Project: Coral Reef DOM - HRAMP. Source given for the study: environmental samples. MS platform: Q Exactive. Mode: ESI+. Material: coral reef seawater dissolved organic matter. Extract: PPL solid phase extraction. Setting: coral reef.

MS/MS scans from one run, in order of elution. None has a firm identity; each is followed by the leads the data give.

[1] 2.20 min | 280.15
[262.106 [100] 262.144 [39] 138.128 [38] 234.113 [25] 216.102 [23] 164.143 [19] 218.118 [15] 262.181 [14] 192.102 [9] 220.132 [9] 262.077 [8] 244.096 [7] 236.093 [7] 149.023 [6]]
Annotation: By mass alone: 164.143 C11H18N+, 138.128 C9H16N+. No confident formula. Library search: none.

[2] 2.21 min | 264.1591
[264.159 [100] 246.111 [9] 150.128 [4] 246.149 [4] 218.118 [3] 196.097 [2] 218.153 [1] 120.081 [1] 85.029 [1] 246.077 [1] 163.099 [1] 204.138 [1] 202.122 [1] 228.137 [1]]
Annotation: By mass alone: 150.128 C10H16N+, 120.081 C8H10N+, 85.029 C4H5O2+. No confident formula. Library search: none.

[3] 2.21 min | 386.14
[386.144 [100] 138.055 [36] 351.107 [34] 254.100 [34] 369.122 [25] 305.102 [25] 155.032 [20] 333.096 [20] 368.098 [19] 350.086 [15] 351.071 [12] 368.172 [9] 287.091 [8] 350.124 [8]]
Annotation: No confident formula. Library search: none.

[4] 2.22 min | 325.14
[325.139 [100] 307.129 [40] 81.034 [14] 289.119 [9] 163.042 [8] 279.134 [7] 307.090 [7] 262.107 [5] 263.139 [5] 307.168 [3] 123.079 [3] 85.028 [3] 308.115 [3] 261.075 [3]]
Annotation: By mass alone: 85.028 C4H5O2+, 81.034 C5H5O+. No confident formula. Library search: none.

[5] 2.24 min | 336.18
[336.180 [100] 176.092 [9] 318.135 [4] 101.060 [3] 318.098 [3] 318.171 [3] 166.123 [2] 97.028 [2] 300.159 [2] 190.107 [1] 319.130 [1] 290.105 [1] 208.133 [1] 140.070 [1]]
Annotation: By mass alone: 166.123 C10H16NO+, 101.060 C5H9O2+. No confident formula. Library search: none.

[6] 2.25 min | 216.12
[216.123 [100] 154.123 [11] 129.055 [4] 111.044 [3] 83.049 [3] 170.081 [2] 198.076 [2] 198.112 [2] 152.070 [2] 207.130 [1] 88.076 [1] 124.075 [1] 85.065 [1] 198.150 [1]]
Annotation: By mass alone: 88.076 C4H10NO+. No confident formula. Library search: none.

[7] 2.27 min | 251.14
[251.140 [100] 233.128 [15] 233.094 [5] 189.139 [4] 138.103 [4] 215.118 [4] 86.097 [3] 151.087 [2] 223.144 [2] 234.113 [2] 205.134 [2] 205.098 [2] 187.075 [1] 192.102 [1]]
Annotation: By mass alone: 151.087 C8H11N2O+, 86.097 C5H12N+. No confident formula. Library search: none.

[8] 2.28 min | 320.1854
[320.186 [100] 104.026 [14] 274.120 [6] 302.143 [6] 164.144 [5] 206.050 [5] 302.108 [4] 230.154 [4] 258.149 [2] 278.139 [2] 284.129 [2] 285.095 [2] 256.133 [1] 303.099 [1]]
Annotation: By mass alone: 164.144 C11H18N+. No confident formula. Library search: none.

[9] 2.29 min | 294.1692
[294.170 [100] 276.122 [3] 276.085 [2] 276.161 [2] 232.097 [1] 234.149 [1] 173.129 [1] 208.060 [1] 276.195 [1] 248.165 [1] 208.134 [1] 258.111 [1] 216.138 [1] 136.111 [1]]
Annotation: By mass alone: 136.111 C9H14N+. No confident formula. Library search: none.

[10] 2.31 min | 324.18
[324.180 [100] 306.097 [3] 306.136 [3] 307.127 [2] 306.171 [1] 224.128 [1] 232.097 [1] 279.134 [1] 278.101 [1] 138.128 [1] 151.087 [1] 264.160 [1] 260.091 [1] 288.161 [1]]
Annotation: By mass alone: 151.087 C8H11N2O+, 138.128 C9H16N+. No confident formula. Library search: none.

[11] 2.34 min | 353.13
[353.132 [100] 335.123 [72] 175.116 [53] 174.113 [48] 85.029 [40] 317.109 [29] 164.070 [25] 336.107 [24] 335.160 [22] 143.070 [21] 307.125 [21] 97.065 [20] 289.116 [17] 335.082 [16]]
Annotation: Likely metal adduct ion. Estimated probability 0.52.

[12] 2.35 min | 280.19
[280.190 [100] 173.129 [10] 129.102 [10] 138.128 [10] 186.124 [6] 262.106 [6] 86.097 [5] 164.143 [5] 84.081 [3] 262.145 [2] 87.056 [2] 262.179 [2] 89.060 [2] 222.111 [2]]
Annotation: By mass alone: 164.143 C11H18N+, 138.128 C9H16N+, 129.102 C6H13N2O+, 89.060 C4H9O2+, 87.056 C3H7N2O+, 86.097 C5H12N+, 84.081 C5H10N+. No confident formula. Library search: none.

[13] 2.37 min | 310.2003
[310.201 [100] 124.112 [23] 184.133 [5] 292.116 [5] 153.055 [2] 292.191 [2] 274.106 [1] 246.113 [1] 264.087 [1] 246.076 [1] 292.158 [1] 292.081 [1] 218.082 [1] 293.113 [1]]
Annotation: By mass alone: 153.055 C8H9O3+, 124.112 C8H14N+. No confident formula. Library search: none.

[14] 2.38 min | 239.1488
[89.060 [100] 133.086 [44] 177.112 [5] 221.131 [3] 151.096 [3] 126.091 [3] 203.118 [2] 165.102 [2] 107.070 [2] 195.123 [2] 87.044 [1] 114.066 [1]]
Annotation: By mass alone: 133.086 C6H13O3+, 89.060 C4H9O2+. No confident formula. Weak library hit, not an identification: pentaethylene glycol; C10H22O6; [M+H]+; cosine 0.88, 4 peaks.

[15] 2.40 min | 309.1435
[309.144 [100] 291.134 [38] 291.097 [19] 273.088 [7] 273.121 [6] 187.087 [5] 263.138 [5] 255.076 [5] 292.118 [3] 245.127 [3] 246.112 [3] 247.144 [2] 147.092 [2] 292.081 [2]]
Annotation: By mass alone: 147.092 C9H11N2+. No confident formula. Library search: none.

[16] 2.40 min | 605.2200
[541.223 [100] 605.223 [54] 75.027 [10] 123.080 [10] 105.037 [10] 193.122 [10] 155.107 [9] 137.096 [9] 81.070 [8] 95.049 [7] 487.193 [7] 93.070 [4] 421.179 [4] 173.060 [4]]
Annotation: By mass alone: 155.107 C9H15O2+, 137.096 C9H13O+, 123.080 C8H11O+, 95.049 C6H7O+, 81.070 C6H9+. No confident formula. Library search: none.

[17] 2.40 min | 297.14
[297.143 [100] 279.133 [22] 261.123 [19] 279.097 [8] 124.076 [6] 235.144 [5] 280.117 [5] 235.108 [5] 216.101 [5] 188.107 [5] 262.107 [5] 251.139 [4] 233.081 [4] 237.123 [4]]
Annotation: Probably not a sample metabolite as such: calcium adduct ion, CaC9H27N3O3S+. Estimated probability 0.55.

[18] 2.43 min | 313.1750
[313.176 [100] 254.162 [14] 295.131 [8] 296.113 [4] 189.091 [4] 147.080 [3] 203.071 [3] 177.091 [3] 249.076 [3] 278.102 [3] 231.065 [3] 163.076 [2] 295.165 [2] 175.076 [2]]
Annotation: No confident formula. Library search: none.

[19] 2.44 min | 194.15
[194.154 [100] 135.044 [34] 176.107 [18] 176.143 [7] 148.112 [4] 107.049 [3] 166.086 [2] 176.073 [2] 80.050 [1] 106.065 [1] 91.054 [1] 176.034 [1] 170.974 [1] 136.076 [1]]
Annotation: No confident formula. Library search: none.

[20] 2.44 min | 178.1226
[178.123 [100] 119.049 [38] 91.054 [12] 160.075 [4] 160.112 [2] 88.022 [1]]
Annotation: By mass alone: 91.054 C7H7+. No confident formula. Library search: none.

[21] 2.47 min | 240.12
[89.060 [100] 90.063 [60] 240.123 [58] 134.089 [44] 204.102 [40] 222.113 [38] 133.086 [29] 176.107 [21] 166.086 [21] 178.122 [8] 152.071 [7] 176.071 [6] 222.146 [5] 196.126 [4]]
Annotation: By mass alone: 133.086 C6H13O3+, 89.060 C4H9O2+. No confident formula. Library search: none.

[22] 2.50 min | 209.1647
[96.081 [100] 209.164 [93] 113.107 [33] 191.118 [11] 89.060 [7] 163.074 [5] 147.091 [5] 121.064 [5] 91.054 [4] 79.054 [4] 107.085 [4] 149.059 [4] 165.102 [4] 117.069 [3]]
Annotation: By mass alone: 113.107 C6H13N2+, 96.081 C6H10N+. No confident formula. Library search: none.

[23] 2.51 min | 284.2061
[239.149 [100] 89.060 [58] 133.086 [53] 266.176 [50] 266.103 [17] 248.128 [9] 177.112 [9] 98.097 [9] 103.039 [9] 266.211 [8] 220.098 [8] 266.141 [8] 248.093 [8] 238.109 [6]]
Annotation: By mass alone: 98.097 C6H12N+. No confident formula. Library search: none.

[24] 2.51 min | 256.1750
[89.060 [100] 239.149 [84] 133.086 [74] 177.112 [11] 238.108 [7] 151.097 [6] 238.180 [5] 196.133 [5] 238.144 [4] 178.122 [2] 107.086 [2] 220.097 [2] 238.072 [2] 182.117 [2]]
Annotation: No confident formula. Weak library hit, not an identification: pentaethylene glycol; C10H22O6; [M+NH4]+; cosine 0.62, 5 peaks.

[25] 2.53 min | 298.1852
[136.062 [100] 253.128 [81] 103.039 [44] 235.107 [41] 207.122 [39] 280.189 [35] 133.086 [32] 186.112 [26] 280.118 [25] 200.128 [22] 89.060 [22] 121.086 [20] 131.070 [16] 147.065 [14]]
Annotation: By mass alone: 133.086 C6H13O3+, 121.086 C5H13O3+, 89.060 C4H9O2+. No confident formula. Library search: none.

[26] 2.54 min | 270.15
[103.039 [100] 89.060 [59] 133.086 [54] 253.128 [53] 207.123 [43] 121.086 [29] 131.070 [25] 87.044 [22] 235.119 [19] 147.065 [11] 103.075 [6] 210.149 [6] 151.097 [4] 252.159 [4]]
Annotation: By mass alone: 133.086 C6H13O3+, 121.086 C5H13O3+, 89.060 C4H9O2+, 87.044 C4H7O2+. No confident formula. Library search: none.

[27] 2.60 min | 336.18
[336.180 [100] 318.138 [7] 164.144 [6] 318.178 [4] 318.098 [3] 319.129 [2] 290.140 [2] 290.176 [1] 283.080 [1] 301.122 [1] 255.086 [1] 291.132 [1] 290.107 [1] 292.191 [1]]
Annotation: By mass alone: 164.144 C11H18N+. No confident formula. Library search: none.

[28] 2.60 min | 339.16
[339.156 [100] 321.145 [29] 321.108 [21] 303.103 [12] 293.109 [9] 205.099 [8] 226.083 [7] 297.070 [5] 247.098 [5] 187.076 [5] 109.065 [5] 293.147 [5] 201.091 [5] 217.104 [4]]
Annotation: By mass alone: 109.065 C7H9O+. No confident formula. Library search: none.

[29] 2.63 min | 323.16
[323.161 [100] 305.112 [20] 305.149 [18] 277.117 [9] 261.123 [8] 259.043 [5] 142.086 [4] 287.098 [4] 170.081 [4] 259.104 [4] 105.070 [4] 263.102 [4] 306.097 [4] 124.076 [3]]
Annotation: By mass alone: 142.086 C7H12NO2+, 105.070 C8H9+. No confident formula. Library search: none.
